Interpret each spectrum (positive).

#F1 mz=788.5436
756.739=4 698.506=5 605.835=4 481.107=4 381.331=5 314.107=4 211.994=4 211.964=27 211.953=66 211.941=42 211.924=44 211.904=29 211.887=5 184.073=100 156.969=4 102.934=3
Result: Ion formula C42H79NO10P+; adduct and structure open. Some main peaks are unassigned, so the spectrum may be mixed. Retention time: 20.0 min.

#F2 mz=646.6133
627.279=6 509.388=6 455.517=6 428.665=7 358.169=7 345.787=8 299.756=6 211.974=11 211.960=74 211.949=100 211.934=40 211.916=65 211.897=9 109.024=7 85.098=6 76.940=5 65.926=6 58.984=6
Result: Likely inorganic or metal-containing ion. Confidence 0.80. Retention time: 20.0 min.

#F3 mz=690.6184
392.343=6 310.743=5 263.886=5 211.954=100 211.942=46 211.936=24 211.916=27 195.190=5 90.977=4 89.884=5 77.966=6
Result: Likely inorganic or metal-containing ion. Confidence 0.80. Retention time: 20.2 min.

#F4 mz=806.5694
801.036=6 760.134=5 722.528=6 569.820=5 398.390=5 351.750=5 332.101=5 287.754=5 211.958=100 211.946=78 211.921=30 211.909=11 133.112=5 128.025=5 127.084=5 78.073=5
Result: Best ion formula, uncertain: C46H81NO8P+. A better scan would help confirm this. Some main peaks are unassigned, so the spectrum may be mixed. Retention time: 20.2 min.

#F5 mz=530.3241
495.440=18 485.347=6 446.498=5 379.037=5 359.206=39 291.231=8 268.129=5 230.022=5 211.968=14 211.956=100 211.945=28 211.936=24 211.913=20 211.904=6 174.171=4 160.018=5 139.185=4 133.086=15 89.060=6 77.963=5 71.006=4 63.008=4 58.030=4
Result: Low-mass fragments fit 133.086 C6H13O3+, 89.060 C4H9O2+. Often a marker: 133.086 (polyethylene glycol unit); isomers are possible. No formula scored well. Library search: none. Retention time: 20.4 min.

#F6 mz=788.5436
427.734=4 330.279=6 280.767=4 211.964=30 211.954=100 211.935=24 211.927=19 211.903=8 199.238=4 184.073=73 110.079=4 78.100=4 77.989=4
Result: Ion formula C42H79NO10P+; adduct and structure open. Some main peaks are unassigned, so the spectrum may be mixed. Retention time: 20.4 min.

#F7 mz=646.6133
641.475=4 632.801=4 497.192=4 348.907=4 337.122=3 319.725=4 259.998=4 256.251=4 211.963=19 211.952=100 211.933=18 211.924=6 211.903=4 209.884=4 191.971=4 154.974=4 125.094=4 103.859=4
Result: Likely inorganic or metal-containing ion. A better scan would help confirm this. Confidence 0.78. Retention time: 20.4 min.

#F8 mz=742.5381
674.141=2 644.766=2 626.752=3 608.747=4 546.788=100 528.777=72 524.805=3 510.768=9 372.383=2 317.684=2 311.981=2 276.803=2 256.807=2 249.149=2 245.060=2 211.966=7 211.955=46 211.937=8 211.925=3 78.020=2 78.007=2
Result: Best ion formula, uncertain: C41H77NO8P+. The call may need more than this one scan. Some main peaks are unassigned, so the spectrum may be mixed. Retention time: 20.5 min.

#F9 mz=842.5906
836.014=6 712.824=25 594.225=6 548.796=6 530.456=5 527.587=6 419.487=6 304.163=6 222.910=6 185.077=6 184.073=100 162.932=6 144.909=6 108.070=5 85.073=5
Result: Best ion formula, uncertain: C46H85NO10P+. Confidence 0.74. Retention time: 20.6 min.
Annotated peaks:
- 184.073 = C5H15NO4P+
- 530.456 = C34H60NO3+

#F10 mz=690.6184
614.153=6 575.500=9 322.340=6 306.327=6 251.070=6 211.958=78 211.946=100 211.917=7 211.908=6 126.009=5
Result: Likely inorganic or metal-containing ion. A better scan would help confirm this. Confidence 0.78. Retention time: 20.6 min.

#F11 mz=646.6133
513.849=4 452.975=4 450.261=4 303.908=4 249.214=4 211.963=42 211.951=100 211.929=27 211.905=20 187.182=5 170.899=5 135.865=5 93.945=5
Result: Likely inorganic or metal-containing ion. Confidence 0.80. Retention time: 20.8 min.

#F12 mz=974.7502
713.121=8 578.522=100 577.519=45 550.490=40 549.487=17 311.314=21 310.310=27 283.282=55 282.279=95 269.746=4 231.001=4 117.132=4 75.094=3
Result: Best ion formula, uncertain: C54H104NO13+. A better scan would help confirm this. Retention time: 20.8 min.

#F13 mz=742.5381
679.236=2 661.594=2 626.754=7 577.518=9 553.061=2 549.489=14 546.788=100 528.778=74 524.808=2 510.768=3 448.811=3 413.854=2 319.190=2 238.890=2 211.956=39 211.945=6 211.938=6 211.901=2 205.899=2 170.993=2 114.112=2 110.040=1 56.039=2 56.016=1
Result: Best ion formula, uncertain: C41H77NO8P+. The call may need more than this one scan. Some main peaks are unassigned, so the spectrum may be mixed. Retention time: 20.9 min.

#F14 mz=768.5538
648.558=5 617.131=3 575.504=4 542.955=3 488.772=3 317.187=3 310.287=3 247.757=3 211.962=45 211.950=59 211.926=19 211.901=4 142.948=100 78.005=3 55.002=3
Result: Best ion formula, uncertain: C43H79NO8P+. Some main peaks are unassigned, so the spectrum may be mixed. Retention time: 21.1 min.

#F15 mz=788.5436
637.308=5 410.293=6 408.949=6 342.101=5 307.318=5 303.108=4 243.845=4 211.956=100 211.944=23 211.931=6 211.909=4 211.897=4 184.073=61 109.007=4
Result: Best ion formula, uncertain: C42H79NO10P+. Some main peaks are unassigned, so the spectrum may be mixed. Retention time: 21.2 min.

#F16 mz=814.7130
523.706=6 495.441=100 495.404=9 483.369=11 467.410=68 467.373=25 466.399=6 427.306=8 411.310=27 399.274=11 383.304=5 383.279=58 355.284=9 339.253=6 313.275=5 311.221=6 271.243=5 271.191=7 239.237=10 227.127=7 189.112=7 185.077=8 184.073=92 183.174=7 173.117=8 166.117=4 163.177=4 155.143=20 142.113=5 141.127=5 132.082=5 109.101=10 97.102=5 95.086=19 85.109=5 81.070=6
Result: Low-mass fragments fit 173.117 C9H17O3+, 155.143 C10H19O+, 141.127 C9H17O+, 109.101 C8H13+, 95.086 C7H11+, 81.070 C6H9+. No formula scored well. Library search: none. Retention time: 21.4 min.

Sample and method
Sample origin: Saccharomyces cerevisiae
MS platform: Q Exactive
Material: yeast lipid extract spiked with target lipid standards
Method: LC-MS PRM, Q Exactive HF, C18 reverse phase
Title: MetaboLights MTBLS1376 - GNPS LipidCreator workbench to probe the lipidomic landscape - Targeted lipidomics analysis of S. cerevisiae to determine true and false identification
MassIVE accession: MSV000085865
